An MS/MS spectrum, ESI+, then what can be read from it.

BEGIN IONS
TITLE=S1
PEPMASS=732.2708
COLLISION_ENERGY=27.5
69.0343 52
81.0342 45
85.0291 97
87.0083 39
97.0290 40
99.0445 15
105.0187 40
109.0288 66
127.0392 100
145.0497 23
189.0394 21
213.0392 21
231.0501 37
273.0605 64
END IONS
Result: Ion C32H46NO18+, likely [M+NH4]+ of C32H42O18; structure open. Estimated probability 0.86.
Peak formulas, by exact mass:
  273.0605 C11H13O8+
  231.0501 C9H11O7+
  213.0392 C9H9O6+
  189.0394 C7H9O6+
  145.0497 C6H9O4+
  127.0392 C6H7O3+
  109.0288 C6H5O2+
  105.0187 C3H5O4+
  99.0445 C5H7O2+
  97.0290 C5H5O2+
  87.0083 C3H3O3+
  85.0291 C4H5O2+
  81.0342 C5H5O+
  69.0343 C4H5O+

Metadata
Organism listed for the study: Platycodon grandiflorus
MS platform: Q Exactive
Data set: Reference metabolome of Platycodon grandiflorus, several tissues, redundant spectra removed
